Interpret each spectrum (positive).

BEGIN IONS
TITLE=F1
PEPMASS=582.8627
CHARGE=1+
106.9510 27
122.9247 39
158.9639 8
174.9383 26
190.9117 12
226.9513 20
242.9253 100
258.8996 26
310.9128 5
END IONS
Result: Reads as inorganic or metal-containing ion. Estimated probability 0.80. RT 106 s.

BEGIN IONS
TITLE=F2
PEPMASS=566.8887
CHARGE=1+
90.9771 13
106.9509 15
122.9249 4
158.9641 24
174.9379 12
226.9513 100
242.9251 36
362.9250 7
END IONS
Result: Reads as inorganic or metal-containing ion. Estimated probability 0.80. RT 106 s.

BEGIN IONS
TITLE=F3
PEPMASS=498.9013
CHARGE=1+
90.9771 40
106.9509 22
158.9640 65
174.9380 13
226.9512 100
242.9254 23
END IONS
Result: Likely salt cluster ion: C7H3O10F6Na6+. Estimated probability 0.96. RT 106 s.

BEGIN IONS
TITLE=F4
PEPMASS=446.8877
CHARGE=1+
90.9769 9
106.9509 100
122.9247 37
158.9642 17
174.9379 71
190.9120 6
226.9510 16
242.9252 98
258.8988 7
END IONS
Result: Reads as inorganic or metal-containing ion. Estimated probability 0.80. RT 106 s.

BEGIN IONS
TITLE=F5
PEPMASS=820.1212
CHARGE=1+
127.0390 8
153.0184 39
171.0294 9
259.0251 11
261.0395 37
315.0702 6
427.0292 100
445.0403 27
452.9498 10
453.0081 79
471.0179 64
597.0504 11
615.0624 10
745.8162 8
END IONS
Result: Likely formula C34H26O23 ([M+NH4]+, ion C34H30NO23+). Estimated probability 0.96. RT 116 s.
Assigned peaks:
- m/z 615.0624 C27H19O17+
- m/z 597.0504 C27H17O16+
- m/z 471.0179 C21H11O13+
- m/z 452.9498 C8H7NO21+•
- m/z 445.0403 C20H13O12+
- m/z 427.0292 C20H11O11+
- m/z 315.0702 C13H15O9+
- m/z 261.0395 C13H9O6+
- m/z 259.0251 C13H7O6+
- m/z 171.0294 C7H7O5+
- m/z 153.0184 C7H5O4+
- m/z 127.0390 C6H7O3+
Candidates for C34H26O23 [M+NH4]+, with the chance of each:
- Mallotinic acid, O=C(OC1OC2COC(=O)c3cc(O)c(O)c(O)c3-c3c(cc(Oc4c(C(=O)O)cc(O)c(O)c4O)c(O)c3O)C(=O)OC(C2O)C1O)c1cc(O)c(O)c(O)c1 12%
- O=C(OC1OC2COC(=O)c3cc(Oc4c(C(=O)O)cc(O)c(O)c4O)c(O)c(O)c3-c3c(cc(O)c(O)c3O)C(=O)OC2C(O)C1O)c1cc(O)c(O)c(O)c1 5%
- O=C(OC1C(O)OC2COC(=O)c3cc(O)c(O)c(O)c3-c3c(cc(Oc4c(C(=O)O)cc(O)c(O)c4O)c(O)c3O)C(=O)OC2C1O)c1cc(O)c(O)c(O)c1 4%
- none of these 79%

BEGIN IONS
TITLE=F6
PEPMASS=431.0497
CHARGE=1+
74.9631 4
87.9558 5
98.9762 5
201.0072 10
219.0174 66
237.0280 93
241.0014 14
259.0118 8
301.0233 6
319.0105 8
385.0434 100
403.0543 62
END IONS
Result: Reads as metal adduct ion. Estimated probability 0.68. RT 139 s.

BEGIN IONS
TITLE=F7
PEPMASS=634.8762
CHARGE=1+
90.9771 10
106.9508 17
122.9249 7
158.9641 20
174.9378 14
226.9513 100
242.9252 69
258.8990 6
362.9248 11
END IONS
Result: Reads as inorganic or metal-containing ion. Estimated probability 0.65. RT 106 s.

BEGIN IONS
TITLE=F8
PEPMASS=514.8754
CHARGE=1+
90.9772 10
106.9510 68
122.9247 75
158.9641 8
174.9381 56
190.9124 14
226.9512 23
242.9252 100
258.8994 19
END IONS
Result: Reads as inorganic or metal-containing ion. Estimated probability 0.80. RT 106 s.

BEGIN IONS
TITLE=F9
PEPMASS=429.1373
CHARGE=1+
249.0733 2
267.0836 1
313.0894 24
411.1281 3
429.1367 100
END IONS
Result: Tentative composition C17H26NaO11+. A better scan would help confirm this. Estimated probability 0.78. RT 117 s.
Assigned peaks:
- m/z 429.1367 precursor
- m/z 411.1281 C17H24NaO10+ loss of H2O
- m/z 313.0894 C12H18NaO8+
- m/z 267.0836 C11H16NaO6+
- m/z 249.0733 C11H14NaO5+

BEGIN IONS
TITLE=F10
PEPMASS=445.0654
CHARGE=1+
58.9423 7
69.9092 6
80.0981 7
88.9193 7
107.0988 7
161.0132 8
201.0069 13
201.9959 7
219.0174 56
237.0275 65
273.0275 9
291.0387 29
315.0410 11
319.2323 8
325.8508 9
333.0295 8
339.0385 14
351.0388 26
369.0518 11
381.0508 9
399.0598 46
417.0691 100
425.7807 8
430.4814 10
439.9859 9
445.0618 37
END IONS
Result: Reads as metal adduct ion. Estimated probability 0.63. RT 184 s.

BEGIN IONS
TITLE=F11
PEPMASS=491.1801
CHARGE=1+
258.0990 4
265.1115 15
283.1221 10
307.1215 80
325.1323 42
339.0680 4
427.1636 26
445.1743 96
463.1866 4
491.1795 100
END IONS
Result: Ranked ion formulas (unconfirmed): C19H31N4O9S+ (77% of fragment height); C25H28N2NaO7+ (77% of fragment height). Mass differences fit CH2O2 to 445.1743, CH2O2 + H2O to 427.1636. RT 178 s.

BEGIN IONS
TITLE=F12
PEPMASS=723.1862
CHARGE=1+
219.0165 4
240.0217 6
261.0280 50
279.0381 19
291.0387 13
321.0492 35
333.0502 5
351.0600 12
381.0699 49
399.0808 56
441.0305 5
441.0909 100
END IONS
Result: Ranked ion formulas (unconfirmed): C24H40N2O21P+ (92% of fragment height). Mass differences fit C12H20O10 to 399.0808. RT 111 s.

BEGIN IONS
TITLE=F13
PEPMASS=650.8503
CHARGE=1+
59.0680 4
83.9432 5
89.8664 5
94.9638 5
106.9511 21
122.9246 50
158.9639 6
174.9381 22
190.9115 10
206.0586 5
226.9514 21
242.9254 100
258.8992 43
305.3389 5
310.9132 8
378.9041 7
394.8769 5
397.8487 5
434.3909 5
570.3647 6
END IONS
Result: Reads as inorganic or metal-containing ion. Estimated probability 0.80. RT 107 s.

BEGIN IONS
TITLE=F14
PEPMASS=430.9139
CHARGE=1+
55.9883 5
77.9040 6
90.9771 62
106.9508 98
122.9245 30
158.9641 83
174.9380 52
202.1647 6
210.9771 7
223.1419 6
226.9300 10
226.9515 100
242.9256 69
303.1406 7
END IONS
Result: Reads as inorganic or metal-containing ion. Estimated probability 0.65. RT 107 s.

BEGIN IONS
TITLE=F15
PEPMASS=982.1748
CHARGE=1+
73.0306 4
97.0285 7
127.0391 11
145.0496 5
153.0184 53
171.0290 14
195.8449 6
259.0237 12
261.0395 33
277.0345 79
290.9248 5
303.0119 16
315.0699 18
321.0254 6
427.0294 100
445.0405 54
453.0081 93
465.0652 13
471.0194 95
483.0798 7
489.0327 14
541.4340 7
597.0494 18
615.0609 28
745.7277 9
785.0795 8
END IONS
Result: Likely formula C40H36O28 ([M+NH4]+, ion C40H40NO28+). Estimated probability 0.81. RT 116 s.
Assigned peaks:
- m/z 615.0609 C27H19O17+
- m/z 597.0494 C27H17O16+
- m/z 489.0327 C21H13O14+
- m/z 471.0194 C21H11O13+
- m/z 465.0652 C20H17O13+
- m/z 445.0405 C20H13O12+
- m/z 427.0294 C20H11O11+
- m/z 321.0254 C14H9O9+
- m/z 277.0345 C13H9O7+
- m/z 261.0395 C13H9O6+
- m/z 259.0237 C13H7O6+
- m/z 171.0290 C7H7O5+
- m/z 153.0184 C7H5O4+
- m/z 145.0496 C6H9O4+
- m/z 127.0391 C6H7O3+
- m/z 97.0285 C5H5O2+

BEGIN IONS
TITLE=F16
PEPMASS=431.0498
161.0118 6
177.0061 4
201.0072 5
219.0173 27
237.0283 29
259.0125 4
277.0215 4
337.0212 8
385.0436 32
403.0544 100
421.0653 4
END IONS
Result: Reads as metal adduct ion. Estimated probability 0.68. RT 175 s.

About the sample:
Organism or sample type: Operculicarya decaryi
MS platform: Orbitrap Fusion
Run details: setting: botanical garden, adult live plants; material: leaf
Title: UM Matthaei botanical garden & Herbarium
